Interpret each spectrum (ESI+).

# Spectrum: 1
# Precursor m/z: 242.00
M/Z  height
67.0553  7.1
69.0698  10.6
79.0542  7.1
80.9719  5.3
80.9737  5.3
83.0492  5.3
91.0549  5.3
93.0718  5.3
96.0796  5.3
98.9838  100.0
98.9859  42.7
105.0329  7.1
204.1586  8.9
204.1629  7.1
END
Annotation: No confident formula. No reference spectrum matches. Retention time: 624 s.

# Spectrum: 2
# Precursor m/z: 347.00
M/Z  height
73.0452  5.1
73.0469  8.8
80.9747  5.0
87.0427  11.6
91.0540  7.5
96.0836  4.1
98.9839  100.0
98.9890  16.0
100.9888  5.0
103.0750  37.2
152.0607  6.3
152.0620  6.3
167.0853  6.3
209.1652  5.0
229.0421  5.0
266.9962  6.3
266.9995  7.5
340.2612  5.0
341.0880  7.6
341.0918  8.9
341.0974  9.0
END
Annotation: Small ions: 103.0750 C5H11O2+, 91.0540 C7H7+. No confident formula. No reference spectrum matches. Retention time: 621 s.

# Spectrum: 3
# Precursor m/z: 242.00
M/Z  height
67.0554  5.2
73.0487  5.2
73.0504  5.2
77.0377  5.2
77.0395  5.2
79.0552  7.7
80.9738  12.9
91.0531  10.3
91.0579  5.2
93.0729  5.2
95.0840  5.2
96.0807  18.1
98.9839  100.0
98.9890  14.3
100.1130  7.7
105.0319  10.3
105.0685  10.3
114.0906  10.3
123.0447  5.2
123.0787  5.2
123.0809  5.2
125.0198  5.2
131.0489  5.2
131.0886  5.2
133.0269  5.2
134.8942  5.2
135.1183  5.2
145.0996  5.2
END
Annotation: No confident formula. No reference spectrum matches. Retention time: 624 s.

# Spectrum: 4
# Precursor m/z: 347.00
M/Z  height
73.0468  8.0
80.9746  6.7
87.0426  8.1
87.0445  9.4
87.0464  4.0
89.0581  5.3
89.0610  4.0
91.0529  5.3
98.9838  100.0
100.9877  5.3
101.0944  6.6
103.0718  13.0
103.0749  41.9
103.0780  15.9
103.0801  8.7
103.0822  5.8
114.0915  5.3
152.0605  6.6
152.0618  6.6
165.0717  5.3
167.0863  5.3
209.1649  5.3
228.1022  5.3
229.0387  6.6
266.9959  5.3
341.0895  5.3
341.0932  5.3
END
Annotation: Small ions: 114.0915 C6H12NO+, 87.0445 C4H7O2+. No confident formula. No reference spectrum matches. Retention time: 623 s.

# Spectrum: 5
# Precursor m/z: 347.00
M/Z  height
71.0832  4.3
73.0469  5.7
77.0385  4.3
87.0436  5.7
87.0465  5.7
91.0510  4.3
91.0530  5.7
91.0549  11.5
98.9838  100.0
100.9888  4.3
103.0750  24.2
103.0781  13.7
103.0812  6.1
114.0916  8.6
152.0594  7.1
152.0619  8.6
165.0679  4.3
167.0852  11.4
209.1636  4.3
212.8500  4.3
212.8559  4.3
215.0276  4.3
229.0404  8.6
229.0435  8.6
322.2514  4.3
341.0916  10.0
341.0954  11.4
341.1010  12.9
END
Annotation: Small ions: 114.0916 C6H12NO+, 103.0750 C5H11O2+. No confident formula. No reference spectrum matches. Retention time: 620 s.

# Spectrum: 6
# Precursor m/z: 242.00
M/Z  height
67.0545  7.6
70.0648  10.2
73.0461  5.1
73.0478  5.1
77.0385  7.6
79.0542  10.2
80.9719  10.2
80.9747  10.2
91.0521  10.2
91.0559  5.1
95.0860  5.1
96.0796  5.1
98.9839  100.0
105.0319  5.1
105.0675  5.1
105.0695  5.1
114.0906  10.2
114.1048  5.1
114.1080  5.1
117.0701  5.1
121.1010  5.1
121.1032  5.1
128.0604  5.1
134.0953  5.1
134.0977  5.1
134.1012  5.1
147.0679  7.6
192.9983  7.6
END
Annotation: No confident formula. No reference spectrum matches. Retention time: 621 s.

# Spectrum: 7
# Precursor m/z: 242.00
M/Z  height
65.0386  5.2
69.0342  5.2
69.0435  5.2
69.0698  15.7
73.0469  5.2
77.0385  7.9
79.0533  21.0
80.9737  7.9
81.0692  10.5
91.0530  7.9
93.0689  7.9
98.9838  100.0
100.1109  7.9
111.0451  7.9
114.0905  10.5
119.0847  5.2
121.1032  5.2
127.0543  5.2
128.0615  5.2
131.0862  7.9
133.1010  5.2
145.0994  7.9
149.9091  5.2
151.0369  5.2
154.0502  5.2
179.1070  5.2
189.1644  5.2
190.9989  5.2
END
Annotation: No confident formula. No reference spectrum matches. Retention time: 620 s.

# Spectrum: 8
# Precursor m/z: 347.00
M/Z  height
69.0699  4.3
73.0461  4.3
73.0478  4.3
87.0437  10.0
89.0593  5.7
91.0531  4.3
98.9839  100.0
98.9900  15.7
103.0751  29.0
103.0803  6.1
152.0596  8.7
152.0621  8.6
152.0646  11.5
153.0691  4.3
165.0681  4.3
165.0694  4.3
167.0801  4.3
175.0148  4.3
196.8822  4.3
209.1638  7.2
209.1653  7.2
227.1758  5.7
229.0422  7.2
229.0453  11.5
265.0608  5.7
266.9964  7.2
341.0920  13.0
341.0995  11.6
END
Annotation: Small ions: 103.0751 C5H11O2+, 87.0437 C4H7O2+. No confident formula. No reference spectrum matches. Retention time: 621 s.

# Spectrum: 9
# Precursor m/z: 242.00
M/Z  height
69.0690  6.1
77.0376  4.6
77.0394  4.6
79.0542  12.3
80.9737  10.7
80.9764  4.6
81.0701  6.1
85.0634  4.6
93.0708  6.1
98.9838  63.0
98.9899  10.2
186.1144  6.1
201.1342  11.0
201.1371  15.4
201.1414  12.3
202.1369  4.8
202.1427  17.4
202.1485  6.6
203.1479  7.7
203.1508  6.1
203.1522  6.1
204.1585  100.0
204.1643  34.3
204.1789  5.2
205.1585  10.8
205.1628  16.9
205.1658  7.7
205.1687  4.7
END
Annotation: No confident formula. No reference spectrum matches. Retention time: 626 s.

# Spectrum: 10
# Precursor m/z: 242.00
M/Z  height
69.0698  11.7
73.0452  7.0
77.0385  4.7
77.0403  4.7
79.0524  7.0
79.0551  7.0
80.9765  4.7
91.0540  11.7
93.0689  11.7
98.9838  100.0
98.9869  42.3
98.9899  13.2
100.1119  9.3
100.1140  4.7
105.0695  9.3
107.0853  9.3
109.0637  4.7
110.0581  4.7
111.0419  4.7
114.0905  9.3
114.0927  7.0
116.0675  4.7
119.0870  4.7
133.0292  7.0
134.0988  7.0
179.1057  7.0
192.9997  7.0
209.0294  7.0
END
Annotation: No confident formula. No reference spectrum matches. Retention time: 621 s.

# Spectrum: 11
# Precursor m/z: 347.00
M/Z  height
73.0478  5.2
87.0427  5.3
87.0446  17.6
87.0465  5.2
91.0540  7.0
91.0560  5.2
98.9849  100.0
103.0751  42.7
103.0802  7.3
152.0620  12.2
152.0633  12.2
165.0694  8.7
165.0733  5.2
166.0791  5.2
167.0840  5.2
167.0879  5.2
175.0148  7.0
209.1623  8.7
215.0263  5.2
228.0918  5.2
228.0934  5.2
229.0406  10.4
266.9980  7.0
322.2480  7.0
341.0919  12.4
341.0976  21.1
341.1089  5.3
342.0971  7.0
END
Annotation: Small ions: 103.0751 C5H11O2+, 91.0540 C7H7+. No confident formula. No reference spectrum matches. Retention time: 624 s.

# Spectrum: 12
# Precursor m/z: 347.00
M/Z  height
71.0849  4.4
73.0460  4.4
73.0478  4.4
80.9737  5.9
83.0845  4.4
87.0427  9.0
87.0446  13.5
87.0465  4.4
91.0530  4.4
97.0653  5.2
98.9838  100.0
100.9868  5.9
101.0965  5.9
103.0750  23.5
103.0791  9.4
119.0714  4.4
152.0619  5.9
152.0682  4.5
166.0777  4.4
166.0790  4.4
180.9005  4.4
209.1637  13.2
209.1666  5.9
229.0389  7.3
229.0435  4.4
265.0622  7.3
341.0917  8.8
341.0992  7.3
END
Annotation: Small ions: 103.0750 C5H11O2+, 101.0965 C6H13O+, 97.0653 C6H9O+, 87.0446 C4H7O2+. No confident formula. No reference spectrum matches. Retention time: 621 s.

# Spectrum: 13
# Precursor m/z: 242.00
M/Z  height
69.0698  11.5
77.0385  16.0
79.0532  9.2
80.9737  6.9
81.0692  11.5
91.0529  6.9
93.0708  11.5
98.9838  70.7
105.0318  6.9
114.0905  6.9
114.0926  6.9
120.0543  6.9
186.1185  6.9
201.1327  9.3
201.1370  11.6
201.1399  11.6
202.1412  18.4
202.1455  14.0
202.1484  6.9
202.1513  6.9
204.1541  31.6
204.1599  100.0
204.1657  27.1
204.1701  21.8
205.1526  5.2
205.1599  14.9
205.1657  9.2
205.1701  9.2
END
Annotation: No confident formula. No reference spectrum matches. Retention time: 626 s.

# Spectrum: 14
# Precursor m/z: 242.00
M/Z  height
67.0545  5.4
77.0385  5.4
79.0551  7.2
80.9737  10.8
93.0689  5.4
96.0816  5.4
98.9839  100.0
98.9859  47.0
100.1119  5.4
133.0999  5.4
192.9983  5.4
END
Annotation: No confident formula. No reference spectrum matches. Retention time: 622 s.

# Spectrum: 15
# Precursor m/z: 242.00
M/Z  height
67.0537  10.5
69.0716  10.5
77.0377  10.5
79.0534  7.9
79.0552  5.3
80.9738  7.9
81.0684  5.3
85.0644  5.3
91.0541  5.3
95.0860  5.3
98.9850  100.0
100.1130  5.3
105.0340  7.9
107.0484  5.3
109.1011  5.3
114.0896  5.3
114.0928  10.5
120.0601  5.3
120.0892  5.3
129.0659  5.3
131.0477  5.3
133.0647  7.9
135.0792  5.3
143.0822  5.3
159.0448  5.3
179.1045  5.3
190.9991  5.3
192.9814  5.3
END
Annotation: No confident formula. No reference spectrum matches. Retention time: 621 s.

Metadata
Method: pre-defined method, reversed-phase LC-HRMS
Run type: blank
Tags: Network
